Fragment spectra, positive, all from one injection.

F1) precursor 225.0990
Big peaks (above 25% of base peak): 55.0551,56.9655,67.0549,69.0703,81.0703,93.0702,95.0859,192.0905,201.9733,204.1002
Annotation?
Small ions: 95.0859 C7H11+, 81.0703 C6H9+, 69.0703 C5H9+, 67.0549 C5H7+, 55.0551 C4H7+. Observed at 342 s.

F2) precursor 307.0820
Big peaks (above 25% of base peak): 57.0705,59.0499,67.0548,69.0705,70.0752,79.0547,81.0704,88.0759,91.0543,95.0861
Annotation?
Small ions: 95.0861 C7H11+, 81.0704 C6H9+, 69.0705 C5H9+, 67.0548 C5H7+, 59.0499 C3H7O+. Observed at 342 s.

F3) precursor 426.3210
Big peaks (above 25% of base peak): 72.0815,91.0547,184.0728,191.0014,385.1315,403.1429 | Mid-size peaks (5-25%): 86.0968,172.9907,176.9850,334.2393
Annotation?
Small ions: 91.0547 C7H7+, 86.0968 C5H12N+, 72.0815 C4H10N+. Observed at 342 s.

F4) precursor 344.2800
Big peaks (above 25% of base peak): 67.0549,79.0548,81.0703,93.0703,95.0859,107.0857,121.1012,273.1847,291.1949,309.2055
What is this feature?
Composition C19H38NO4+; not identified further. Class: Fatty Acyls. A better scan would help confirm this. Observed at 343 s.

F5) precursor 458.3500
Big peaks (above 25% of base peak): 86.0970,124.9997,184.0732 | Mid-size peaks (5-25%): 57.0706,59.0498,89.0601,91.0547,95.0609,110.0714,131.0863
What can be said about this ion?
Small ions: 91.0547 C7H7+, 89.0601 C4H9O2+, 86.0970 C5H12N+, 59.0498 C3H7O+, 57.0706 C4H9+. Observed at 343 s.

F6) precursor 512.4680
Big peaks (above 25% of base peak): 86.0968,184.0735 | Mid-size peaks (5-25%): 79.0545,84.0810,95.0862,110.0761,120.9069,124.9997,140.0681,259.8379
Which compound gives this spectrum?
Small ions: 95.0862 C7H11+, 86.0968 C5H12N+, 84.0810 C5H10N+, 79.0545 C6H7+. Observed at 343 s.

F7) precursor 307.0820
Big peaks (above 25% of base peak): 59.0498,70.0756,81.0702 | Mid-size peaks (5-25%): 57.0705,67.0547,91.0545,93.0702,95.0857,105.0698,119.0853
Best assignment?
Ion formula probably C16H11N4O3+. The call may need more than this one scan. Observed at 344 s.

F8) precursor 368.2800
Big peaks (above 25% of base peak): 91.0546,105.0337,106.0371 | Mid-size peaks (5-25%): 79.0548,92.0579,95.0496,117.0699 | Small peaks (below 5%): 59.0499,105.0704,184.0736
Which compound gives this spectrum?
Ion formula probably C21H38NO4+. Observed at 344 s.

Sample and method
Sample origin: Papio
Mass spectrometer: Q Exactive
Preparation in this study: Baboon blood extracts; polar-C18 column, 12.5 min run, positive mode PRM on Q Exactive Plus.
Material: blood
Method: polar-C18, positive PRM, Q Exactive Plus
Project: Massive UTEP BB Pos PRM 04192019
MassIVE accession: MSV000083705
